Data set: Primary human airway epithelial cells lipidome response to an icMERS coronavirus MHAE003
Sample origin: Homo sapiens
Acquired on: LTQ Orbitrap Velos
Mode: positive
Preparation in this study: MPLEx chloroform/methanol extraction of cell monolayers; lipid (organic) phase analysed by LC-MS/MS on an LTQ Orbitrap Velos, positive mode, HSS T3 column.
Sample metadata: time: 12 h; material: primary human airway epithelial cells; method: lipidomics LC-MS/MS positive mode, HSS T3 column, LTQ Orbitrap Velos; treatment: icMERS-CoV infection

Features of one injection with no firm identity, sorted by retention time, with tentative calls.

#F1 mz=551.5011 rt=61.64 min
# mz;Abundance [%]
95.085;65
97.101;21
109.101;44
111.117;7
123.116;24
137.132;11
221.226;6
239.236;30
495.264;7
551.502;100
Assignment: Composition C35H67O4+; not identified further. Class: Glycerolipids. Confidence 1.00.
Peaks: 551.502: precursor; 239.236: C16H31O+; 221.226: C16H29+; 137.132: C10H17+; 123.116: C9H15+; 111.117: C8H15+; 109.101: C8H13+; 97.101: C7H13+; 95.085: C7H11+

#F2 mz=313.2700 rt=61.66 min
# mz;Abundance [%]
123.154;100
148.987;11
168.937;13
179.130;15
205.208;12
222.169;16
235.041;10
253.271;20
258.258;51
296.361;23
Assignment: Best ion formula, uncertain: C19H37O3+. This scan alone may not settle the call. Some main peaks are unassigned, so the spectrum may be mixed.

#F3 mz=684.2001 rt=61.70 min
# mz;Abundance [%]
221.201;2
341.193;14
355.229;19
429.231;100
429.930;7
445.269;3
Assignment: Reads as siloxane background ion. This scan alone may not settle the call. Confidence 0.93.

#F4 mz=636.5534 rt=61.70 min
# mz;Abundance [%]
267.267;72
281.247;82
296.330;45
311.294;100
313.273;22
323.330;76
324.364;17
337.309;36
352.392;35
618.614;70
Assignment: Best ion formula, uncertain: C39H74NO5+. Confidence 0.58.
Peaks: 352.392: C24H50N+; 337.309: C22H41O2+; 323.330: C22H43O+; 313.273: C19H37O3+; 311.294: C20H39O2+; 296.330: C20H42N+; 281.247: C18H33O2+; 267.267: C18H35O+

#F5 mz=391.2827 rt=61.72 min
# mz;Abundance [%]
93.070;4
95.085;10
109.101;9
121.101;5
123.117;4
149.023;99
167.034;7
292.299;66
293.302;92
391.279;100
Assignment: By mass alone: 109.101 C8H13+, 95.085 C7H11+.

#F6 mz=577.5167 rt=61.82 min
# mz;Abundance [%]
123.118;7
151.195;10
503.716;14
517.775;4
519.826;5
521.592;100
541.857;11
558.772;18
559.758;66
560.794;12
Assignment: Composition C37H69O4+; not identified further. This scan alone may not settle the call.

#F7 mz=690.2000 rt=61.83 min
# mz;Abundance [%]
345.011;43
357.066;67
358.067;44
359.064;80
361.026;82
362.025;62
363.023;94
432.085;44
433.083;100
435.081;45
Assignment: Candidate ion formulas, none certain: C32H36NO16+ (score 0.24, explains 96%).

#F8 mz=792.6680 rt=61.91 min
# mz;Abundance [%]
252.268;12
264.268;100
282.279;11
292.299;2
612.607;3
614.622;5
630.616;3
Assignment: Likely the lipid HexCer 42:2;O2 (C48H91NO8, [M+H-H2O]+). Confidence 0.82.
Peaks: 614.622: C42H80NO+; 282.279: C18H36NO+; 264.268: C18H34N+; 252.268: C17H34N+

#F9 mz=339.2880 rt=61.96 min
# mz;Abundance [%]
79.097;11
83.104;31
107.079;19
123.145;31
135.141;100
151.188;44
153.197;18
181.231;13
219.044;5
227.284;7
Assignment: Composition C21H39O3+; not identified further. This scan alone may not settle the call. Some main peaks are unassigned, so the spectrum may be mixed.

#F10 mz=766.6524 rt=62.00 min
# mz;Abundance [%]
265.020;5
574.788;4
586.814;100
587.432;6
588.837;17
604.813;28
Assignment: Composition C46H88NO7+; not identified further. This scan alone may not settle the call. Some main peaks are unassigned, so the spectrum may be mixed.

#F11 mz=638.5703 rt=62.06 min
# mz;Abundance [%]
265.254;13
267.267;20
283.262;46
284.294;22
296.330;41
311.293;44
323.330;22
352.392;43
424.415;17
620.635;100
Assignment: Composition C39H76NO5+; not identified further. Confidence 0.94.
Peaks: 424.415: C27H54NO2+; 352.392: C24H50N+; 323.330: C22H43O+; 311.293: C20H39O2+; 296.330: C20H42N+; 284.294: C18H38NO+; 283.262: C18H35O2+; 267.267: C18H35O+; 265.254: C18H33O+

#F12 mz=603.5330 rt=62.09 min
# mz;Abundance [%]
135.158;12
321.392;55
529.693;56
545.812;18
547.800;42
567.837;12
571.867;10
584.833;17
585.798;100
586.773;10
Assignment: Best ion formula, uncertain: C39H71O4+.

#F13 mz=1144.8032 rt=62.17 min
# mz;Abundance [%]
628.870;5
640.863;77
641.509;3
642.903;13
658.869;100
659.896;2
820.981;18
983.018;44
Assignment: Best ion formula, uncertain: C62H114NO17+. This scan alone may not settle the call. Some main peaks are unassigned, so the spectrum may be mixed.

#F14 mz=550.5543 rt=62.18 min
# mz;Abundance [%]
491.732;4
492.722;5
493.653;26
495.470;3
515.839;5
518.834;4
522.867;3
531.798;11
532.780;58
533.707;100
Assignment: Composition C36H72NO2+; not identified further. This scan alone may not settle the call.

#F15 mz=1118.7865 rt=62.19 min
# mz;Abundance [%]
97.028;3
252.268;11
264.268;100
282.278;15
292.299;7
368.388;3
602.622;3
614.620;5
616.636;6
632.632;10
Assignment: [M+H-H2O]+ of C60H113NO18; a weak lead is CCCCCCCCCCCCCC=CC(O)C(COC1OC(CO)C(OC2OC(CO)C(OC3OC(CO)C(O)C(O)C3O)C(O)C2O)C(O)C1O)NC(=O)CCCCCCCCCCCCCCCCCCCCCCC or something close to it. Class: Sphingolipids. Confidence 0.53.
Peaks: 632.632: C42H82NO2+; 616.636: C42H82NO+; 292.299: C20H38N+; 282.278: C18H36NO+; 264.268: C18H34N+; 252.268: C17H34N+
Candidates for C60H113NO18 [M+H-H2O]+, with the chance of each: CCCCCCCCCCCCCC=CC(O)C(COC1OC(CO)C(OC2OC(CO)C(OC3OC(CO)C(O)C(O)C3O)C(O)C2O)C(O)C1O)NC(=O)CCCCCCCCCCCCCCCCCCCCCCC, p=0.25; CCCCCCCCCCCCCC=CC(O)C(COC1OC(CO)C(O)C(OC2OC(CO)C(O)C(O)C2O)C1OC1OC(CO)C(O)C(O)C1O)NC(=O)CCCCCCCCCCCCCCCCCCCCCCC, p=0.07; CCCCCCCCCCCCCC=CC(O)C(COC1OC(COC2OC(CO)C(OC3OC(CO)C(O)C(O)C3O)C(O)C2O)C(O)C(O)C1O)NC(=O)CCCCCCCCCCCCCCCCCCCCCCC, p=0.06; iGb3Cer d18:1/24:0, CCCCCCCCCCCCCC=CC(O)C(COC1OC(CO)C(OC2OC(CO)C(O)C(OC3OC(CO)C(O)C(O)C3O)C2O)C(O)C1O)NC(=O)CCCCCCCCCCCCCCCCCCCCCCC, p=0.06; none of these, p=0.56
